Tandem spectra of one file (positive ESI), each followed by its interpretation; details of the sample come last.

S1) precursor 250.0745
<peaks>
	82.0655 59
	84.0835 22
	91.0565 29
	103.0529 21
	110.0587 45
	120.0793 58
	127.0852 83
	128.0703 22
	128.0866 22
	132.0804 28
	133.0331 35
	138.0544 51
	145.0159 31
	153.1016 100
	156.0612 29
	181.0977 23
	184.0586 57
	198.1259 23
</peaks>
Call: Main product ions: 138.0544 C7H8NO2+, 91.0565 C4H11S+, 82.0655 C5H8N+. Likely formula C9H15NO5S ([M+H]+, ion C9H16NO5S+). Eluted at 1.1 min.

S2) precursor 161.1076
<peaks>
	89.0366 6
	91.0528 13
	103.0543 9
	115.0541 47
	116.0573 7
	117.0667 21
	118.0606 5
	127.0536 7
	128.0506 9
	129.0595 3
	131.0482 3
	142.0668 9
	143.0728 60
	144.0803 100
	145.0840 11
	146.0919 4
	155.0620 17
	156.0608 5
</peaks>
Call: Mass differences fit NH3 to 144.0803. Fragment formulas: 144.0803 C10H10N+, 115.0541 C9H7+, 103.0543 C8H7+. [M+H]+ of C10H12N2, probably Tryptamine, NCCc1c[nH]c2ccccc12. Likely class: Indoles and derivatives. Estimated probability 0.82. Eluted at 1.7 min.
Ranked candidates for C10H12N2 [M+H]+: Tryptamine, NCCc1c[nH]c2ccccc12, p=0.82; not listed, p=0.18

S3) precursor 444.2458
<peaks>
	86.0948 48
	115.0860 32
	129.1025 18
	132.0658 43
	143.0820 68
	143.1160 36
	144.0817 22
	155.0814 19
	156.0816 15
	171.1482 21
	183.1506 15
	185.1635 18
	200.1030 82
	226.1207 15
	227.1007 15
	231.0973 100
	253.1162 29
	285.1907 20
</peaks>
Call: Low-mass fragments fit 156.0816 C11H10N+, 132.0658 C5H10NO3+, 129.1025 C6H13N2O+, 115.0860 C5H11N2O+. No confident formula. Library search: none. Eluted at 1.7 min.

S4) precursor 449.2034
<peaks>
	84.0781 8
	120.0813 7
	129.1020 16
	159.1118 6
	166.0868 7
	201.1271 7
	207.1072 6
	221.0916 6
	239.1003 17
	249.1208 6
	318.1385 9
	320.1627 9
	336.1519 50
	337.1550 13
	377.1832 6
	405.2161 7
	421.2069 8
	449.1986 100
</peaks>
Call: Mass differences fit CO to 421.2069. Low-mass fragments fit 166.0868 C9H12NO2+, 120.0813 C8H10N+. No confident formula. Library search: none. Eluted at 1.8 min.

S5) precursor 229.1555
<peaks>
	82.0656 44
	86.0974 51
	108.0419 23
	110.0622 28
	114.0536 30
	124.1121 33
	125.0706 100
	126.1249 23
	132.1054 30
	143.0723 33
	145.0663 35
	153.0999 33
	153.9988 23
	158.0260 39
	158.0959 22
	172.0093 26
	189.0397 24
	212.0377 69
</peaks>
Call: Ion formula probably C11H21N2O3+. A better scan would help confirm this. Some main peaks are unassigned, so the spectrum may be mixed. Eluted at 2.1 min.

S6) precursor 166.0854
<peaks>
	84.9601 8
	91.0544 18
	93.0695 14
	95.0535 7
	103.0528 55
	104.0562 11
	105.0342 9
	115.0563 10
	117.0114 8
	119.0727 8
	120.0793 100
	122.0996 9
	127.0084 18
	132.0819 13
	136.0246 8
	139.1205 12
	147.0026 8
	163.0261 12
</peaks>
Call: Mass differences fit CH2O2 to 120.0793, C2H5NO2 to 91.0544. Main product ions: 93.0695 C7H9+, 91.0544 C7H7+. Ion formula C9H12NO2+; adduct and structure open. Eluted at 1.1 min.

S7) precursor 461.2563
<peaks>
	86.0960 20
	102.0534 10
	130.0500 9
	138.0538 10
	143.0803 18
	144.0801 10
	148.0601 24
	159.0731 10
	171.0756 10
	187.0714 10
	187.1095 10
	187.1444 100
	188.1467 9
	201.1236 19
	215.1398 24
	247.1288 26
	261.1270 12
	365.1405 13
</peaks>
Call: Low-mass fragments fit 171.0756 C7H11N2O3+, 144.0801 C10H10N+, 130.0500 C5H8NO3+, 86.0960 C5H12N+. Possible markers: 86.0960 (leucine or isoleucine immonium). No confident formula. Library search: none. Eluted at 1.4 min.

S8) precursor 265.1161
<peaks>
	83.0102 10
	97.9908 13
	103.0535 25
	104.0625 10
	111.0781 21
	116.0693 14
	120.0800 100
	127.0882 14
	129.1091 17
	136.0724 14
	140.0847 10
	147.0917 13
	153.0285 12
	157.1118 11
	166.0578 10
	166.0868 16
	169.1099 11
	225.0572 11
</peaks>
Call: Mass differences fit C5H7NO3 to 136.0724. Ion formula probably C11H18N2NaO4+. Another ion of the same compound would help confirm this. Estimated probability 0.74. Eluted at 2.0 min.

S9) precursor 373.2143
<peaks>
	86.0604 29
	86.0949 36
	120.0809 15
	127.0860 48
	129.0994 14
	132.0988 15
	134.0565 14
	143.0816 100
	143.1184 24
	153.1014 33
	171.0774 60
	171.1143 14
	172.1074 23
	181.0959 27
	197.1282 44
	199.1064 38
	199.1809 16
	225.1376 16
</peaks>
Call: Low-mass fragments fit 172.1074 C7H14N3O2+, 143.1184 C7H15N2O+, 120.0809 C8H10N+, 86.0604 C4H8NO+. Possible markers: 120.0809 (phenylalanine immonium). No confident formula. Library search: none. Eluted at 1.6 min.

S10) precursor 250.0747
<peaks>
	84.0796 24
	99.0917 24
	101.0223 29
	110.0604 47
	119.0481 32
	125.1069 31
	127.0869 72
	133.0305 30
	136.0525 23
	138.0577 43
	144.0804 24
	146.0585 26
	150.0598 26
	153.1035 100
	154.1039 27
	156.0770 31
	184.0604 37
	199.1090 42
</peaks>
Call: Assigned ions: 184.0604 C8H10NO4+, 138.0577 C4H12NO2S+, 119.0481 C8H7O+, 110.0604 C6H8NO+. Likely formula C9H15NO5S ([M+H]+, ion C9H16NO5S+). Eluted at 1.3 min.

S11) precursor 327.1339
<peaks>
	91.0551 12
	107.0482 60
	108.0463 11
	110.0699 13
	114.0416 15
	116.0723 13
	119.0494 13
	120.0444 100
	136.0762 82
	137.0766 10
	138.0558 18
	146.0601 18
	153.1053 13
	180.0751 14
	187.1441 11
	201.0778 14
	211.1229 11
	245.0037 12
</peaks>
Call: Likely formula C18H18N2O4 ([M+H]+, ion C18H19N2O4+). Estimated probability 0.86. Eluted at 1.9 min.
Ranked candidates for C18H18N2O4 [M+H]+: O=C1NC(Cc2ccc(O)cc2)C(=O)NC1Cc1ccc(O)cc1, p=0.47; not listed, p=0.53

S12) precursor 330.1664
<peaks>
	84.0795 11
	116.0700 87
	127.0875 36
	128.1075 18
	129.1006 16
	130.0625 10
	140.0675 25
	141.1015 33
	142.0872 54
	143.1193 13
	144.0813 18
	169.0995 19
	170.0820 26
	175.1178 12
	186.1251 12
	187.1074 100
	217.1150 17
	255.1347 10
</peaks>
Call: Mass differences fit C8H13NO5 to 127.0875. Main product ions: 187.1074 C8H15N2O3+, 170.0820 C8H12NO3+, 141.1015 C7H13N2O+, 116.0700 C5H10NO2+. Ion formula probably C14H24N3O6+. Estimated probability 0.57. Eluted at 1.0 min.
Ranked candidates for C14H23N3O6 [M+H]+: Asp-Val-Pro, CC(C)C(NC(=O)C(N)CC(=O)O)C(=O)N1CCCC1C(=O)O, p=0.31; not listed, p=0.69

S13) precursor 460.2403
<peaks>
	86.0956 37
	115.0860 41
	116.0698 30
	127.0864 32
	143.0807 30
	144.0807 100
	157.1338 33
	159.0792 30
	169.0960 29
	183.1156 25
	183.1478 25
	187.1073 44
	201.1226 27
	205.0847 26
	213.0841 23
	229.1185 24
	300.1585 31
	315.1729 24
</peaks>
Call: Ion formula probably C19H34N5O8+. The call may need more than this one scan. Estimated probability 0.52. Eluted at 1.2 min.

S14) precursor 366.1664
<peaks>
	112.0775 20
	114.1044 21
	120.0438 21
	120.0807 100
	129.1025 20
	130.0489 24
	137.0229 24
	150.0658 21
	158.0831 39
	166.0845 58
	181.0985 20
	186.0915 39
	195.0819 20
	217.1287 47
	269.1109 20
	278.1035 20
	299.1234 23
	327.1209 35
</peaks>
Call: Low-mass fragments fit 130.0489 C5H8NO3+, 129.1025 C6H13N2O+, 120.0807 C8H10N+. Possible markers: 120.0807 (phenylalanine immonium). No confident formula. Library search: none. Eluted at 2.1 min.

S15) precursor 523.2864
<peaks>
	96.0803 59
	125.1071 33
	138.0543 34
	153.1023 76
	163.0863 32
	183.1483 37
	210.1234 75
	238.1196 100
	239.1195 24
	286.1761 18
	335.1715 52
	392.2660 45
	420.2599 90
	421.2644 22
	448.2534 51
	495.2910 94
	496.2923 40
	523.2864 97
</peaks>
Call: Mass differences fit CO to 495.2910, C2H5NO2 to 448.2534. Low-mass fragments fit 153.1023 C8H13N2O+, 125.1071 C7H13N2+, 96.0803 C6H10N+. No confident formula. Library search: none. Eluted at 2.1 min.

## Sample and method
The study covers: Staphylococcus aureus, Staphylococcus haemolyticus, Acinetobacter pittii, Pantoea conspicua
Acquired on: maXis
Study design: Bacterial isolates from the International Space Station were extracted with 50% methanol and profiled by C18 LC-MS/MS in positive mode. The study pairs metabolomic data with metagenomes of each isolate. Runs include isolate samples, solvent and resuspension buffer blanks.
Method: C18 reversed phase, positive mode, maXis Impact
Extract: 50% methanol
Material: bacterial isolate extract
Dataset: Metabolome vs Metagenome Project
